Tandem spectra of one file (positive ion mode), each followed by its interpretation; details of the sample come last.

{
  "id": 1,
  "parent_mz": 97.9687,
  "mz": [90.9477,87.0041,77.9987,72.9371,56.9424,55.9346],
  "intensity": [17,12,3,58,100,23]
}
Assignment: Reads as inorganic or metal-containing ion. Elutes at 63 s. Collision energy 57.

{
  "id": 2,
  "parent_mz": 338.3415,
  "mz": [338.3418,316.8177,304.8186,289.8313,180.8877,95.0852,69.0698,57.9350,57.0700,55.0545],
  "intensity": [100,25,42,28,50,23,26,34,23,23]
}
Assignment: Composition C22H44NO+; not identified further. This scan alone may not settle the call. The spectrum may be mixed. Elutes at 63 s. Collision energy 57.

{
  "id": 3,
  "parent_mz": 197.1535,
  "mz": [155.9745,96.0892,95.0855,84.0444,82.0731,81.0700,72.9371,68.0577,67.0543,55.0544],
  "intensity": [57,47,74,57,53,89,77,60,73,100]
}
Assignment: Low-mass fragments fit 95.0855 C7H11+, 81.0700 C6H9+, 67.0543 C5H7+, 55.0544 C4H7+. The spectrum may be mixed. Elutes at 63 s. Collision energy 57.

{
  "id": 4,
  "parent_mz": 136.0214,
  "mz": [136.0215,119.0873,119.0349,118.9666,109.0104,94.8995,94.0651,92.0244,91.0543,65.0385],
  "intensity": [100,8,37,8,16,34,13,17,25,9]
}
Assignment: Ion formula probably C7H6NS+. Elutes at 63 s. Collision energy 57.

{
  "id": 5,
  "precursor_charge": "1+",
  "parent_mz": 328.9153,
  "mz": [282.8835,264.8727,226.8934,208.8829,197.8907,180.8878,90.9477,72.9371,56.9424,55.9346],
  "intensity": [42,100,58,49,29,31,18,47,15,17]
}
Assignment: Reads as inorganic or metal-containing ion. Elutes at 63 s. Collision energy 57.

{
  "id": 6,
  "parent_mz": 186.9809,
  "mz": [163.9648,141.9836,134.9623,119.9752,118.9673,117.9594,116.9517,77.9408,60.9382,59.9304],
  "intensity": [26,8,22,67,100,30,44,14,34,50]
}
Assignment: Reads as inorganic or metal-containing ion. Elutes at 63 s. Collision energy 57.

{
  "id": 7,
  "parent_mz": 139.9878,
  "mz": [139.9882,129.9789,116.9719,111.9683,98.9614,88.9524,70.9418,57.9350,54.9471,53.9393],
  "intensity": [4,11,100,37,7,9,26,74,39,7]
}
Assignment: Reads as inorganic or metal-containing ion. Elutes at 63 s. Collision energy 57.

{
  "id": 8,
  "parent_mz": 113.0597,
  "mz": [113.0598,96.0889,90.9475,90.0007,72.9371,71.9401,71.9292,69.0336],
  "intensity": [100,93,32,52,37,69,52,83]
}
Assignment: Composition C6H9O2+; not identified further. Some main peaks are unassigned, so the spectrum may be mixed. The spectrum may be mixed. Elutes at 64 s. Collision energy 57.

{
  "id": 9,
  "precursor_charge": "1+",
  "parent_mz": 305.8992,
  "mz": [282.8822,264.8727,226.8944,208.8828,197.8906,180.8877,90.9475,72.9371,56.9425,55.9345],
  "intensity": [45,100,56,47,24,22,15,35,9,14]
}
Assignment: Reads as inorganic or metal-containing ion. Elutes at 64 s. Collision energy 57.

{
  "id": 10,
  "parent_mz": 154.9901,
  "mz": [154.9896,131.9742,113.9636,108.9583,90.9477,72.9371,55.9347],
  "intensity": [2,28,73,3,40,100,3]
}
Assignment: Reads as inorganic or metal-containing ion. Elutes at 64 s. Collision energy 57.

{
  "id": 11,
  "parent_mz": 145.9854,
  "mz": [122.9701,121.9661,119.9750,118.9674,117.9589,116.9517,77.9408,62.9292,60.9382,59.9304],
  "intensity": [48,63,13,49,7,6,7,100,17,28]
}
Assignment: Reads as inorganic or metal-containing ion. Elutes at 64 s. Collision energy 57.

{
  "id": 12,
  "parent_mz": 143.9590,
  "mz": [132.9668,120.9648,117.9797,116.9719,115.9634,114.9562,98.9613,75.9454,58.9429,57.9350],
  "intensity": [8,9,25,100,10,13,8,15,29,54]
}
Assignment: Reads as inorganic or metal-containing ion. Elutes at 64 s. Collision energy 57.

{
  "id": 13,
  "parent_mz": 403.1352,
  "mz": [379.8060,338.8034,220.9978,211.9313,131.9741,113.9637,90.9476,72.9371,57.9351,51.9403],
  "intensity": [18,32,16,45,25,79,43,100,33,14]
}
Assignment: Reads as iron adduct ion (FeC16H31N2O4S+). Elutes at 65 s. Collision energy 57.

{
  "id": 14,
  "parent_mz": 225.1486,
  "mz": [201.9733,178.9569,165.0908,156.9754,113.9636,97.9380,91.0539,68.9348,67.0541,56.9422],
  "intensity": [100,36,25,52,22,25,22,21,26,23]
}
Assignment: Ion formula probably C13H21O3+. This scan alone may not settle the call. Some main peaks are unassigned, so the spectrum may be mixed. The spectrum may be mixed. Elutes at 65 s. Collision energy 57.

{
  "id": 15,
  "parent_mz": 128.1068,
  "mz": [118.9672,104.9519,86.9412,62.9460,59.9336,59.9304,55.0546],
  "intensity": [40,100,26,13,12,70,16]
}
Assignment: Composition C7H14NO+; not identified further. Some main peaks are unassigned, so the spectrum may be mixed. The spectrum may be mixed. Elutes at 65 s. Collision energy 57.

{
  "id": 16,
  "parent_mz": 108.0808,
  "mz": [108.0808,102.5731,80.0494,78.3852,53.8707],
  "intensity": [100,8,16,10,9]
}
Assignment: Composition C7H10N+; not identified further. This scan alone may not settle the call. Elutes at 65 s. Collision energy 57.

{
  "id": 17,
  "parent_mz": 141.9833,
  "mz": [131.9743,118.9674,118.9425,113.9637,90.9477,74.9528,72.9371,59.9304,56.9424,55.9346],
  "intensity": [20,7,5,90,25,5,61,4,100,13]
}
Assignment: Reads as inorganic or metal-containing ion. The spectrum may be mixed. Elutes at 65 s. Collision energy 57.

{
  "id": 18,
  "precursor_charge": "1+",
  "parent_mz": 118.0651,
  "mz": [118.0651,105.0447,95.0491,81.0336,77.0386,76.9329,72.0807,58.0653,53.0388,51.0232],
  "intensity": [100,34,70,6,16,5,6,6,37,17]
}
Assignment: Composition C8H8N+; not identified further. Elutes at 65 s. Collision energy 57.

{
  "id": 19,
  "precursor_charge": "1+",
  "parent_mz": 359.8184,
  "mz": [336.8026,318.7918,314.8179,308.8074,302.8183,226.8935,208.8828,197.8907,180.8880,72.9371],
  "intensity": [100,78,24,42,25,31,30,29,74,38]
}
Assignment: Reads as inorganic or metal-containing ion. Elutes at 65 s. Collision energy 57.

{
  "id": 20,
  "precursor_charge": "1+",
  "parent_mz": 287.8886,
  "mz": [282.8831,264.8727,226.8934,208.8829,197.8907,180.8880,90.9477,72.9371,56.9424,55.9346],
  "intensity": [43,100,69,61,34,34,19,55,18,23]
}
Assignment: Reads as inorganic or metal-containing ion. Elutes at 66 s. Collision energy 57.

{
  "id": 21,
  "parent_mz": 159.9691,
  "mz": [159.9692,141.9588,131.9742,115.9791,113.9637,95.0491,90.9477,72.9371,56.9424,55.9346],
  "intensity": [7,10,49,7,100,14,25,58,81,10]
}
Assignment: Reads as inorganic or metal-containing ion. Elutes at 66 s. Collision energy 57.

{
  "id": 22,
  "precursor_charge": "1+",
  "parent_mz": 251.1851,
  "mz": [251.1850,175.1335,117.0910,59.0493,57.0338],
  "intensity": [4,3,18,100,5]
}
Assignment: [M+H]+ of C12H26O5; best candidate, uncertain: Tetrapropylene glycol, CC(O)COC(C)COC(C)COC(C)CO. Elutes at 66 s. Collision energy 57.
Ranked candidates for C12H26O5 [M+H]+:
- Tetrapropylene glycol, CC(O)COC(C)COC(C)COC(C)CO, p=0.54
- CC(O)COCC(C)OC(C)COCC(C)O, p=0.07
- 1-[2-[2-(2-hydroxypropoxy)propoxy]propoxy]propan-2-ol, CC(O)COCC(C)OCC(C)OCC(C)O, p=0.06
- 3-[3-[3-(3-hydroxypropoxy)propoxy]propoxy]propan-1-ol, OCCCOCCCOCCCOCCCO, p=0.04
- not listed, p=0.29

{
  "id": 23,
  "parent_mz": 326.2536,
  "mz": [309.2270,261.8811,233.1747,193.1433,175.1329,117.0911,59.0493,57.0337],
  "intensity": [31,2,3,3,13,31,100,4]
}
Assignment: [M+NH4]+ of C15H32O6, probably PPG (5), CC(O)COC(C)COC(C)COC(C)COC(C)CO. Likely class: Organooxygen compounds. Elutes at 67 s. Collision energy 57.
Ranked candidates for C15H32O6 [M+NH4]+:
- PPG (5), CC(O)COC(C)COC(C)COC(C)COC(C)CO, p=0.70
- OCCCOCCCOCCCOCCCOCCCO, p=0.09
- CC(O)COCC(C)OC(C)COCC(C)OC(C)CO, p=0.03
- not listed, p=0.18

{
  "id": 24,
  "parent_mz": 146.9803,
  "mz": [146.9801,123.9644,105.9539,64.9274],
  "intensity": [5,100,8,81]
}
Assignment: Reads as inorganic or metal-containing ion. Elutes at 67 s. Collision energy 57.

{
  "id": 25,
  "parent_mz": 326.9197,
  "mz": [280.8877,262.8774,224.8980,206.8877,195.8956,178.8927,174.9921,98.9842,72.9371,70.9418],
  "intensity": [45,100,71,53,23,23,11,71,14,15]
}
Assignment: Reads as inorganic or metal-containing ion. Elutes at 68 s. Collision energy 57.

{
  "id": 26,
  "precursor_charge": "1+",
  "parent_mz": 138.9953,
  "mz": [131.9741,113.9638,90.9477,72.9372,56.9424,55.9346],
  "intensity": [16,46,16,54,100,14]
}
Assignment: Reads as inorganic or metal-containing ion. Elutes at 68 s. Collision energy 57.

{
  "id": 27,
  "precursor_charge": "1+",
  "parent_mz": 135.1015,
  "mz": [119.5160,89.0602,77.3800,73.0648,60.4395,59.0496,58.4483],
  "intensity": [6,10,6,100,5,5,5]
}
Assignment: [M+H]+ of C6H14O3, probably 2-(2-Ethoxyethoxy)ethanol, CCOCCOCCO. Likely class: Organooxygen compounds. Elutes at 68 s. Collision energy 57.
Ranked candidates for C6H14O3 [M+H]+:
- 2-(2-Ethoxyethoxy)ethanol, CCOCCOCCO, p=0.80
- not listed, p=0.20

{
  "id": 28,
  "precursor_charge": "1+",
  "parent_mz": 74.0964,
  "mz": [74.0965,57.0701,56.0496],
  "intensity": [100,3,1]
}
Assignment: Composition C4H12N+; not identified further. Likely class: Organonitrogen compounds. Possibly formed in the source. Elutes at 69 s. Collision energy 57.

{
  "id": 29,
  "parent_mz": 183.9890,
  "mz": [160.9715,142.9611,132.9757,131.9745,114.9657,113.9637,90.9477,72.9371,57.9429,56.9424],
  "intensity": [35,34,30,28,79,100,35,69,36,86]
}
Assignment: Reads as inorganic or metal-containing ion. Elutes at 69 s. Collision energy 57.

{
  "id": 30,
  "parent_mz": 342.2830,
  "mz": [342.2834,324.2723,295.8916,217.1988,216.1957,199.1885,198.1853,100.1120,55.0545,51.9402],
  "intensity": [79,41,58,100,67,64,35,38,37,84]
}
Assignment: Composition C19H37N2O3+; not identified further. The selected precursor is its M+1 isotope peak. Elutes at 69 s. Collision energy 57.

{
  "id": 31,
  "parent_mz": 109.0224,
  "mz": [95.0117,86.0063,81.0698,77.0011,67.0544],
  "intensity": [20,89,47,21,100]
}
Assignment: No annotation. Elutes at 69 s. Collision energy 57.

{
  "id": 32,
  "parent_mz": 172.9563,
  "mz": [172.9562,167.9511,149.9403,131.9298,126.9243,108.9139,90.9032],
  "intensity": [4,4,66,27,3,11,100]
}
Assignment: Reads as inorganic or metal-containing ion. Elutes at 70 s. Collision energy 57.

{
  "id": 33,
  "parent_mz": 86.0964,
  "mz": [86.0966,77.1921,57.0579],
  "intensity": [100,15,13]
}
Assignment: Composition C5H12N+; not identified further. This scan alone may not settle the call. The spectrum may be mixed. Elutes at 70 s. Collision energy 57.

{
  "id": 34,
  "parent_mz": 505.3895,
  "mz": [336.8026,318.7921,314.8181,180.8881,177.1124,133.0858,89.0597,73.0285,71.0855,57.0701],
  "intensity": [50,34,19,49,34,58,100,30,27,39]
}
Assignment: Reads as multiply charged ion. This ion alone may not settle the call. Elutes at 72 s. Collision energy 57.

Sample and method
Mass spectrometer: Thermo Q Exactive HF hybrid Orbitrap
Run type: blank
Dataset: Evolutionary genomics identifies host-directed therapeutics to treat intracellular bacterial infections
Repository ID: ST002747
